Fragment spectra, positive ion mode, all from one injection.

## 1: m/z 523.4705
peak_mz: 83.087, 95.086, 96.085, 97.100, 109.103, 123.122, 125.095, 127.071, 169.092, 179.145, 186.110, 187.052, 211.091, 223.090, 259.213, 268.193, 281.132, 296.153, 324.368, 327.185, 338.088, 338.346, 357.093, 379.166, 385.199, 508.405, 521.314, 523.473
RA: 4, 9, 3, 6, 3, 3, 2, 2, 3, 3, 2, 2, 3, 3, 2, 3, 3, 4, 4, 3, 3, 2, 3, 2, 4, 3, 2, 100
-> Small ions: 109.103 C8H13+, 97.100 C7H13+, 83.087 C6H11+. Elutes at 8.6 min.

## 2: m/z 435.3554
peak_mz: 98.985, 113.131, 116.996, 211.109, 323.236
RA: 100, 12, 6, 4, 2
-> Assigned ions: 211.109 C8H20O4P+, 113.131 C8H17+, 98.985 H4O4P+. Likely formula C24H51O4P ([M+H]+, ion C24H52O4P+). Confidence 0.75. Elutes at 8.7 min.
Chance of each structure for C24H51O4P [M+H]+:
- didodecyl hydrogen phosphate, CCCCCCCCCCCCOP(=O)(O)OCCCCCCCCCCCC 29%
- dodecyl dihexyl phosphate, CCCCCCCCCCCCOP(=O)(OCCCCCC)OCCCCCC 10%
- Tris(2-ethylhexyl)phosphate, CCCCC(CC)COP(=O)(OCC(CC)CCCC)OCC(CC)CCCC 5%
- bis(2-butyloctyl) hydrogen phosphate, CCCCCCC(CCCC)COP(=O)(O)OCC(CCCC)CCCCCC 4%
- trioctyl phosphate, CCCCCCCCOP(=O)(OCCCCCCCC)OCCCCCCCC 3%
- something else 49%

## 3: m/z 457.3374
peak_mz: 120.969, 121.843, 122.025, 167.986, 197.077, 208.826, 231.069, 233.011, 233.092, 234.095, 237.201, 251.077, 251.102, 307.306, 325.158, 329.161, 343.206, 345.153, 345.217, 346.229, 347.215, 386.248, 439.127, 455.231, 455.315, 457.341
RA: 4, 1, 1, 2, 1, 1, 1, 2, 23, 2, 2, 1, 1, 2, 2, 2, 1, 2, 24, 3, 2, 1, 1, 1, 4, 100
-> [M+Na]+ of C24H51O4P; best candidate, uncertain: Tris(2-ethylhexyl)phosphate, CCCCC(CC)COP(=O)(OCC(CC)CCCC)OCC(CC)CCCC. Confidence 0.61. Elutes at 8.7 min.
Chance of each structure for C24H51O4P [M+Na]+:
- Tris(2-ethylhexyl)phosphate, CCCCC(CC)COP(=O)(OCC(CC)CCCC)OCC(CC)CCCC 61%
- something else 39%

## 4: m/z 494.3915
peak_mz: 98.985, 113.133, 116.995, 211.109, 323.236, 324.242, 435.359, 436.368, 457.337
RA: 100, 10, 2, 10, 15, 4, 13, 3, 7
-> Small ions: 113.133 C8H17+. Formula candidates: C26H57NO5P+, score 0.11. Elutes at 8.7 min.

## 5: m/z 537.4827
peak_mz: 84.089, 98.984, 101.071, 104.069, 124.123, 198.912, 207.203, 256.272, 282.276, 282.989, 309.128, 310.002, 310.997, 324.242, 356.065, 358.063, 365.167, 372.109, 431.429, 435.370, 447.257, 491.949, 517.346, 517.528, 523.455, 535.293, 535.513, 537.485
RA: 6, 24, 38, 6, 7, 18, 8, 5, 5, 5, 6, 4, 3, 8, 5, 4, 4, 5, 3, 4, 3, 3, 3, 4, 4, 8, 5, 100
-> Composition C34H65O4+; not identified further. This ion alone may not settle the call. Elutes at 8.8 min.

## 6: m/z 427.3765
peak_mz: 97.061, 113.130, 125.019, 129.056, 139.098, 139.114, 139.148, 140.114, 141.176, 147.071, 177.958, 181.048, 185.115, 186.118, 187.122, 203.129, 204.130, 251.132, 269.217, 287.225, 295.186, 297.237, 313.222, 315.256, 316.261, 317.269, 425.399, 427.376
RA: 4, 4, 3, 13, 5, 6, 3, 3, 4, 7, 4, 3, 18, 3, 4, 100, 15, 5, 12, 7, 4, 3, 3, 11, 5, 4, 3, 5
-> Assigned ions: 315.256 C18H35O4+, 203.129 C10H19O4+, 129.056 C6H9O3+. Likely formula C26H50O4 ([M+H]+, ion C26H51O4+). Likely class: Fatty Acyls. Confidence 0.73. Elutes at 8.9 min.

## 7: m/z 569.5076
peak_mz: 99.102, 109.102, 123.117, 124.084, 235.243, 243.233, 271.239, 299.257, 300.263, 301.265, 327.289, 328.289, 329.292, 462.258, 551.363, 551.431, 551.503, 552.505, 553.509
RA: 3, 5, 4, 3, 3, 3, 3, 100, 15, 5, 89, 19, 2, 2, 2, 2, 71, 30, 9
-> Precursor loses H2O to 551.503. Fragment formulas: 551.503 C35H67O4+, 327.289 C20H39O3+, 299.257 C18H35O3+. Tentative composition C35H69O5+. Elutes at 9.0 min.

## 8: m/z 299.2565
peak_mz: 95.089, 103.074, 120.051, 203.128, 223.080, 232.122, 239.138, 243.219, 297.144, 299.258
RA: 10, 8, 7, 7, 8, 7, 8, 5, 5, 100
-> Tentative composition C18H35O3+. Elutes at 9.0 min.

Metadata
Species: Staphylococcus aureus
Mass spectrometer: maXis
Preparation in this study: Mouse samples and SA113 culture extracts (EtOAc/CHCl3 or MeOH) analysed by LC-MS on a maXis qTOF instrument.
Sample metadata: extract: ethyl acetate/chloroform; strain: SA113
Study: Staphylococcus aureus SA113 - Mice atopic dermatitis experiments
Tags: atopic dermatitis, Staphylococcus aureus
